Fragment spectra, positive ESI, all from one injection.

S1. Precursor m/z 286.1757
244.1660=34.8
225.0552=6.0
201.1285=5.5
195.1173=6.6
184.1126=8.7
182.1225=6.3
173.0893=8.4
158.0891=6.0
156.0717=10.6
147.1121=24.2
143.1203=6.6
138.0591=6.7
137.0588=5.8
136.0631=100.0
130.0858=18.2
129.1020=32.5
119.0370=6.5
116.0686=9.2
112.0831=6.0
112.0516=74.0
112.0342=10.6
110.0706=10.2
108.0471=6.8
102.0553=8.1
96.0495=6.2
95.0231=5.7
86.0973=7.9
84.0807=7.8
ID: Mass differences fit C2H2O to 244.1660. Small ions: 147.1121 C6H15N2O2+, 102.0553 C4H8NO2+, 86.0973 C5H12N+, 84.0807 C5H10N+. Formula candidates: C13H24N3O4+ 0.19. tR 1.6 min.

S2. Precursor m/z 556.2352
538.2360=10.1
443.1508=5.1 "C16H23N6O9+"
425.1422=13.7
408.1294=4.5
361.1988=4.7
310.1143=12.5
309.1669=4.3
299.1596=4.9
296.1323=4.5
292.1052=10.8
292.0575=4.7
288.0905=5.1
281.1581=8.7
247.1341=4.9 "C15H19O3+"
220.1184=5.8
200.1133=4.4 "C7H14N5O2+"
195.0910=27.7 "C13H11N2+"
194.0848=5.1
192.0763=6.2 "C9H10N3O2+"
173.1363=4.6
167.0910=12.5 "C6H15O5+"
159.0760=7.0 "C6H11N2O3+"
138.0710=6.5
123.0747=4.9
122.0842=4.4
121.0377=4.2
111.0714=5.1
110.0715=100.0 "C5H8N3+"
ID: Ion C22H34N7O10+, likely [M+H]+ of C22H33N7O10; structure open. Class: Polypeptides. This scan alone may not settle the call. (p = 0.92). tR 1.7 min.
Structure candidates for C22H33N7O10 [M+H]+, most likely first: CC(C)CC(NC(=O)C(CC(=O)O)NC(=O)C(CC(=O)O)NC(=O)CNC(=O)C(N)Cc1cnc[nH]1)C(=O)O (in silico): 7% | CCC(C)C(NC(=O)C(CC(=O)O)NC(=O)C(CC(=O)O)NC(=O)CNC(=O)C(N)Cc1cnc[nH]1)C(=O)O (in silico): 5% | other: 88%

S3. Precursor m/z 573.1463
571.2573=6.0
462.1003=12.1
444.1123=5.6
444.0844=5.9 "C10H19N7O11P+"
438.0927=6.8
349.0739=7.4
348.0701=70.8
345.1649=6.3
344.1866=7.2
330.0599=9.1
309.0370=6.4
284.1242=5.9
279.1307=5.9
275.1563=6.1
258.1033=6.4
253.1646=5.8
244.0957=6.4
227.0736=7.1
226.0779=9.3
213.0138=12.8
201.1209=7.6
197.1324=6.7
171.1140=6.0
137.0641=8.1
136.0623=100.0
113.0559=11.9
112.0504=41.5 "C4H6N3O+"
97.0281=49.0 "C5H5O2+"
ID: Ion C19H26N8O11P+, likely [M+H]+ of C19H25N8O11P; structure open. (p = 0.98). tR 1.9 min.
Structure candidates for C19H25N8O11P [M+H]+, most likely first: CpA, Nc1ccn(C2OC(CO)C(OP(=O)(O)OCC3OC(n4cnc5c(N)ncnc54)C(O)C3O)C2O)c(=O)n1: 10% | Nc1ccn(C2OC(COP(=O)(O)OC3C(CO)OC(n4cnc5c(N)ncnc54)C3O)C(O)C2O)c(=O)n1: 9% | Nc1ccn(C2OC(CO)C(O)C2OP(=O)(O)OCC2OC(n3cnc4c(N)ncnc43)C(O)C2O)c(=O)n1: 8% | Nc1ccn(C2OC(COP(=O)(O)OC3C(O)C(CO)OC3n3cnc4c(N)ncnc43)C(O)C2O)c(=O)n1: 5% | other: 68%

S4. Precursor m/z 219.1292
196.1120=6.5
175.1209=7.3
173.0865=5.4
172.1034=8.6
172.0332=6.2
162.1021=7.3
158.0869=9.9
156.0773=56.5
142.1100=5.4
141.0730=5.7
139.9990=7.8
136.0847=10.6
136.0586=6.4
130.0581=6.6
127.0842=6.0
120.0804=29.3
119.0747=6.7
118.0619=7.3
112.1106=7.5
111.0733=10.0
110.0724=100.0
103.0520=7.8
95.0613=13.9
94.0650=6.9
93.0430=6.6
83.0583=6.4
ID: Unassigned. tR 2.0 min.

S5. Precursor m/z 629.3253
498.2287=4.5
390.1830=5.4
389.1843=30.6
388.1816=100.0 "C15H26N5O7+"
371.1535=7.1
370.1655=5.6 "C10H24N7O8+"
353.1514=6.0 "C9H21N8O7+"
343.1568=4.3
315.2043=4.8
291.1314=11.6
279.1288=5.0
273.1144=10.2
255.1092=5.2
243.1507=5.3
243.1211=4.4
242.1463=14.6 "C6H20N5O5+"
242.1131=35.4
238.1195=4.0
234.1047=16.4
229.1254=4.6
225.1246=4.3 "C11H17N2O3+"
217.0827=10.9
216.1005=6.3 "C13H14NO2+"
214.1114=5.9
170.0473=4.3
155.0788=12.2
147.0745=21.6
131.1176=6.5 "C6H15N2O+"
ID: Ion C26H45N8O10+, likely [M+H]+ of C26H44N8O10; structure open. (p = 0.74). tR 2.2 min.

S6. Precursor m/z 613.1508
462.1017=5.6
448.2109=6.7
405.1857=5.0
389.7282=4.9
349.0748=7.1
348.0712=36.1
328.1353=4.9
309.0424=4.9
272.1721=5.6
267.0974=5.1
255.1394=5.3
251.1103=5.6
222.1258=5.4
213.0193=5.8
212.0958=7.6
209.0521=6.5
201.0878=5.7
189.0869=4.9
188.0703=15.1
187.1073=10.3
156.0763=5.0 "C6H10N3O2+"
153.0705=4.9 "C12H9+"
152.0583=21.2
147.1138=6.8
136.0618=100.0 "C5H6N5+"
105.0681=5.1
102.0473=4.8
97.0267=36.1
ID: Ion C20H26N10O11P+, likely [M+H]+ of C20H25N10O11P; structure open. Class: Purine nucleotides. (p = 0.80). tR 2.2 min.
Structure candidates for C20H25N10O11P [M+H]+, most likely first: Nc1nc2c(ncn2C2OC(COP(=O)(O)OC3C(CO)OC(n4cnc5c(N)ncnc54)C3O)C(O)C2O)c(=O)[nH]1: 21% | Nc1nc2c(ncn2C2OC(CO)C(O)C2OP(=O)(O)OCC2OC(n3cnc4c(N)ncnc43)C(O)C2O)c(=O)[nH]1: 12% | Nc1nc2c(ncn2C2OC(CO)C(OP(=O)(O)OCC3OC(n4cnc5c(N)ncnc54)C(O)C3O)C2O)c(=O)[nH]1: 9% | COC1OC(n2cnc3c(N)ncnc32)C(O)C1OP(=O)(O)OCC1OC(n2cnc3c(=O)[nH]c(N)nc32)C(O)C1O: 6% | COC1OC(n2cnc3c(=O)[nH]c(N)nc32)C(O)C1OP(=O)(O)OCC1OC(n2cnc3c(N)ncnc32)C(O)C1O: 4% | other: 48%

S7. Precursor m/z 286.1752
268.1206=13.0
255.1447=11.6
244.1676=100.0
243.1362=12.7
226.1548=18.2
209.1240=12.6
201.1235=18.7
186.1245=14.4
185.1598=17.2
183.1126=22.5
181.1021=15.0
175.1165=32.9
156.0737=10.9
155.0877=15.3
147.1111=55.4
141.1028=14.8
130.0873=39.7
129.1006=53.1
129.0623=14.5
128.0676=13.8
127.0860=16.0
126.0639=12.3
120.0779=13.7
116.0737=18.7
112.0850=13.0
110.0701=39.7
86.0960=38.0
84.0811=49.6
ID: Ion formula probably C13H24N3O4+. tR 2.3 min.

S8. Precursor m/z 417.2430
417.2388=36.0
399.2368=15.3 "C17H31N6O5+ loss of H2O"
271.1719=25.4 "C7H23N6O5+"
217.1188=13.8
216.0957=18.1 "C6H12N6O3+•"
197.1267=21.2
187.1047=32.1
185.1648=25.2 "C10H21N2O+"
183.1138=16.3 "C9H15N2O2+"
176.1215=13.6
175.1185=100.0 "C6H15N4O2+"
173.1269=58.5
173.0865=15.0
171.1112=15.1
159.0816=14.7
158.0940=34.6
157.1301=17.2
156.1125=25.6 "C7H14N3O+"
155.1184=18.7 "C8H15N2O+"
143.1212=29.8
141.0637=19.5
130.0954=26.8
129.1012=25.9 "C6H13N2O+"
126.0911=23.5 "C7H12NO+"
116.0713=41.4 "C5H10NO2+"
115.0864=19.4 "C5H11N2O+"
86.0964=48.1 "C5H12N+"
84.0806=34.6 "C5H10N+"
ID: Ion C17H33N6O6+, likely [M+H]+ of C17H32N6O6; structure open. Class: Polypeptides. This scan alone may not settle the call. (p = 0.79). tR 2.4 min.

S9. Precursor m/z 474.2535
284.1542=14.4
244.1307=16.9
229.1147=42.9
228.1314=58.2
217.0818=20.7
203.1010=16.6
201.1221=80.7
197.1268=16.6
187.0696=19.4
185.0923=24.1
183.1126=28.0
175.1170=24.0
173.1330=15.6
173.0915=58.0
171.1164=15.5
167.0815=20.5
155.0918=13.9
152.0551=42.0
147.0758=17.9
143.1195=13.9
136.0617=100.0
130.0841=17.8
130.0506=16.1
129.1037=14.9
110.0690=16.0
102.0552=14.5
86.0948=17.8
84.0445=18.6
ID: Small ions: 173.1330 C13H17+, 171.1164 C13H15+, 147.0758 C5H11N2O3+, 102.0552 C4H8NO2+, 84.0445 C4H6NO+. Possible markers: 84.0445 (glutamate or glutamine fragment). tR 2.4 min.

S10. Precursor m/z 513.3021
513.3060=5.2 "precursor"
343.2359=3.8
327.1642=4.6 "C14H23N4O5+"
299.1681=6.8
281.1543=10.2
270.1008=4.0 "C18H12N3+"
255.1429=4.7
244.1234=3.8
231.0974=6.6
230.1137=3.9
216.1411=8.7
215.1378=52.5 "C10H19N2O3+"
201.0875=3.2
199.1103=5.3 "C14H15O+"
199.0815=5.1
187.1263=11.3
186.1229=100.0 "C8H16N3O2+"
181.1337=4.0
169.1311=3.6
169.0953=7.5
155.0805=5.4 "C7H11N2O2+"
141.1032=8.1
136.0784=7.6
130.1046=9.3
129.1013=85.4 "C6H13N2O+"
111.0929=3.9
110.0668=4.7
84.0790=11.1
ID: Ion C23H41N6O7+, likely [M+H]+ of C23H40N6O7; structure open. (p = 0.78). tR 2.4 min.
Structure candidates for C23H40N6O7 [M+H]+, most likely first: CC(=O)NC(C)C(=O)NCC(=O)NC(CCCCN)C(=O)N1CCCC1C(=O)NC(C(=O)O)C(C)C (in silico): 13% | other: 87%

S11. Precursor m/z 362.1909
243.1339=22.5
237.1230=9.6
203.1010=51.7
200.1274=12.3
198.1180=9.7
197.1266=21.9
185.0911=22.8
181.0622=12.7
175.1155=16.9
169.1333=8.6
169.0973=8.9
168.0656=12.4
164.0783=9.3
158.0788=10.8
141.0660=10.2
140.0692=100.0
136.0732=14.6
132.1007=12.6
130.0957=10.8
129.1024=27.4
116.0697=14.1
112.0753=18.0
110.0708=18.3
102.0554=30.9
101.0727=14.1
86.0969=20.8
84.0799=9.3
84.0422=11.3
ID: Small ions: 116.0697 C5H10NO2+, 102.0554 C4H8NO2+, 86.0969 C5H12N+, 84.0799 C5H10N+. Possible markers: 86.0969 (leucine or isoleucine immonium). Formula candidates: C15H28N3O7+ 0.15. tR 2.5 min.

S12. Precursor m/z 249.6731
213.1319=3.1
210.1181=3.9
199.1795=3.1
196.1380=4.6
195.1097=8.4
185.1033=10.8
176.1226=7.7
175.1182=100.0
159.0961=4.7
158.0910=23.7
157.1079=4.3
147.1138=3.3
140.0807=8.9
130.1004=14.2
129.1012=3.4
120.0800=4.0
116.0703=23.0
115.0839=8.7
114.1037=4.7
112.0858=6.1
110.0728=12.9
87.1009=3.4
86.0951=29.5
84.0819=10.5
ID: Unknown. tR 2.6 min.

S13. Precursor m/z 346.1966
251.1475=11.0 "C11H23O6+ loss of C4H5N3"
229.1173=32.3 "C10H17N2O4+"
224.1517=8.9
201.1227=27.8 "C9H17N2O3+"
184.1125=14.6 "C13H14N+"
183.1134=100.0 "C9H15N2O2+"
178.1331=12.6 "C10H16N3+"
175.1212=12.5
175.1020=15.4
166.0784=10.4 "C13H10+•"
156.0740=11.3
155.1173=11.7 "C8H15N2O+"
143.1172=31.5 "C7H15N2O+"
136.0753=27.1 "C8H10NO+"
130.1014=10.2
130.0842=11.9
130.0631=14.5
129.1020=37.1 "C6H13N2O+"
129.0618=9.4
120.0837=9.2
118.0860=28.7 "C5H12NO2+"
116.0689=8.9
110.0715=26.7 "C5H8N3+"
103.0538=11.6 "C8H7+"
102.0543=25.3 "C4H8NO2+"
86.0968=59.3 "C5H12N+"
84.0824=21.4
84.0435=16.1 "C4H6NO+"
ID: Tentatively Glu-Val-Val, CC(C)C(NC(=O)C(NC(=O)C(N)CCC(=O)O)C(C)C)C(=O)O or a related isomer (C15H27N3O6, [M+H]+). (p = 0.50). tR 2.6 min.
Structure candidates for C15H27N3O6 [M+H]+, most likely first: Glu-Val-Val, CC(C)C(NC(=O)C(NC(=O)C(N)CCC(=O)O)C(C)C)C(=O)O: 37% | other: 63%

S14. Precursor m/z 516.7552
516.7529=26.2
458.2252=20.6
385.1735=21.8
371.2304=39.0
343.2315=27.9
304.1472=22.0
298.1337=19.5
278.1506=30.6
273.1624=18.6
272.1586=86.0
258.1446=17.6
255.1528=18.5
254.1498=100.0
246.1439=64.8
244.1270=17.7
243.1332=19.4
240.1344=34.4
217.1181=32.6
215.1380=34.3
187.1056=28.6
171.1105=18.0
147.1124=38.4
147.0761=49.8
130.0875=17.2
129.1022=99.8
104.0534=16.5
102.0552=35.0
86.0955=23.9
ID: Small ions: 102.0552 C4H8NO2+, 86.0955 C5H12N+. Possible markers: 86.0955 (leucine or isoleucine immonium). tR 2.7 min.

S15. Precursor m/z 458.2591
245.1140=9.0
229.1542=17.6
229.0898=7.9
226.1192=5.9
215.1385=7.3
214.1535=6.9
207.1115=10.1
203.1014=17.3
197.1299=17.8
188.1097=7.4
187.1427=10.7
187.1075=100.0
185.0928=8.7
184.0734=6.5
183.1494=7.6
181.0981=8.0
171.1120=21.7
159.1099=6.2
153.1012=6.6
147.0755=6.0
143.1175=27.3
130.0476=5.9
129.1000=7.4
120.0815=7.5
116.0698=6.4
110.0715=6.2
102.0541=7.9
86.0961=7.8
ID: Ion formula probably C23H40NO6S+. This spectrum alone may not be enough to confirm it. Much of the strong signal is not assigned to this ion. tR 2.8 min.

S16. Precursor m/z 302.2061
205.1036=6.4
175.1186=20.7
169.0931=10.8
168.0961=6.3
157.1357=26.8
157.0991=8.0
148.0841=6.3
143.1201=16.7
137.0777=8.4
136.0755=8.0 "C8H10NO+"
130.1016=7.6
129.0999=12.4
124.0586=11.6
120.0797=26.7 "C8H10N+"
119.0509=10.8
118.0873=27.4
116.0690=15.4
112.0894=7.8
110.0734=40.5
103.0547=20.5 "C8H7+"
101.0724=10.7
93.0453=8.2 "C5H5N2+"
91.0531=6.6 "C7H7+"
86.0960=100.0 "C5H12N+"
85.0827=8.1
84.0803=27.8 "C5H10N+"
84.0445=10.1 "C4H6NO+"
74.8978=6.9
ID: Ion formula probably C14H28N3O4+. This scan alone may not settle the call. (p = 0.83). tR 2.9 min.
Structure candidates for C14H27N3O4 [M+H]+, most likely first: Leu-Ala-Val, CC(C)CC(N)C(=O)NC(C)C(=O)NC(C(=O)O)C(C)C: 25% | Ile-Ala-Val, CCC(C)C(N)C(=O)NC(C)C(=O)NC(C(=O)O)C(C)C: 9% | Ala-Ile-Val, CCC(C)C(NC(=O)C(C)N)C(=O)NC(C(=O)O)C(C)C: 5% | Ala-Leu-Val, CC(C)CC(NC(=O)C(C)N)C(=O)NC(C(=O)O)C(C)C: 4% | other: 57%

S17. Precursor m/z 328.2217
231.0971=5.7
230.1584=9.9
229.1537=100.0 "C11H21N2O3+ loss of C5H9NO"
227.1039=7.3 "C10H15N2O4+"
217.1070=5.9
216.1367=7.2 "C14H18NO+"
215.1372=78.0 "C10H19N2O3+"
195.0786=7.3
186.0942=5.9
183.1465=10.6
178.0821=5.9 "C5H12N3O4+"
175.1184=11.9
169.1338=19.2 "C9H17N2O+"
167.0827=8.9
156.0764=12.0 "C6H10N3O2+"
141.0931=7.5
136.0733=8.1
136.0388=6.7 "C7H6NO2+"
129.1033=17.1
127.0846=8.8
123.0445=7.3 "C7H7O2+"
120.0794=10.0 "C8H10N+"
116.0709=6.1 "C5H10NO2+"
115.0896=5.8
110.0700=42.7 "C5H8N3+"
103.0523=8.1
86.0959=44.0 "C5H12N+"
84.0812=17.7 "C5H10N+"
ID: Ion formula probably C16H30N3O4+. (p = 0.80). tR 2.9 min.
Structure candidates for C16H29N3O4 [M+H]+, most likely first: Leu-Pro-Val, CC(C)CC(N)C(=O)N1CCCC1C(=O)NC(C(=O)O)C(C)C: 10% | Diprotin B, CC(C)CC(NC(=O)C1CCCN1C(=O)C(N)C(C)C)C(=O)O: 8% | CCC(C)C(NC(=O)C1CCCN1C(=O)C(N)C(C)C)C(=O)O: 4% | other: 78%

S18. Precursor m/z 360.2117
229.1183=39.7 "C10H17N2O4+"
226.1180=10.4 "C10H16N3O3+"
215.1314=30.7 "C14H17NO+•"
211.1121=12.9 "C15H15O+"
201.1238=17.1 "C9H17N2O3+"
197.1277=21.8 "C10H17N2O2+"
187.0986=9.9
186.1171=9.4
184.1144=19.3
183.1126=100.0 "C9H15N2O2+"
171.1134=13.1 "C8H15N2O2+"
156.0766=9.3 "C6H10N3O2+"
143.1171=17.7 "C7H15N2O+"
141.0650=12.7 "C6H9N2O2+"
138.0910=17.6 "C8H12NO+"
136.0750=9.1 "C8H10NO+"
130.0901=11.4
129.1005=53.2
120.0813=14.1 "C8H10N+"
118.0841=20.9
116.0731=12.2
113.0711=10.2 "C5H9N2O+"
110.0718=48.4 "C5H8N3+"
103.0544=13.5 "C8H7+"
102.0540=25.0 "C4H8NO2+"
86.0962=64.9 "C5H12N+"
84.0844=10.5
84.0435=25.6 "C4H6NO+"
ID: Ion C16H30N3O6+, likely [M+H]+ of C16H29N3O6; structure open. This scan alone may not settle the call. (p = 0.82). tR 3.1 min.

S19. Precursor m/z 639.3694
413.2038=10.2 "C18H29N4O7+"
343.1661=20.0
342.1653=100.0 "C15H24N3O6+"
311.1790=6.9
284.1961=34.9 "C14H26N3O3+"
277.1206=8.4
272.1588=56.2 "C12H22N3O4+"
254.1491=22.2 "C12H20N3O3+"
249.1190=10.6 "C8H17N4O5+"
245.1122=43.7
244.1632=36.1
228.1333=9.8 "C10H18N3O3+"
227.1709=10.5
226.1529=7.7
217.1187=9.1
214.1165=10.2
211.1410=10.2 "C6H19N4O4+"
201.1239=8.6 "C9H17N2O3+"
199.1780=8.9
197.1284=22.8 "C10H17N2O2+"
195.1115=8.5 "C10H15N2O2+"
183.1465=7.7
171.1124=29.2 "C8H15N2O2+"
169.1356=11.5
169.0961=11.0 "C8H13N2O2+"
147.1128=9.7 "C6H15N2O2+"
141.1025=7.9 "C7H13N2O+"
120.0799=7.5 "C8H10N+"
ID: Ion C30H51N6O9+, likely [M+H]+ of C30H50N6O9; structure open. Class: Polypeptides. This scan alone may not settle the call. (p = 0.89). tR 3.2 min.

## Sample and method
Source: Mus musculus
Mass spectrometer: maXis
Extract: methanol-water (7:3)
Treatment: gavage of phenylalanocholic, leucocholic and tyrosocholic acid mix
Health: healthy
Method: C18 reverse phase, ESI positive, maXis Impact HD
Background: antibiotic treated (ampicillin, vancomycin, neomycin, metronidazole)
Material: duodenum
Data set: Antibiotic Mice All Tissue
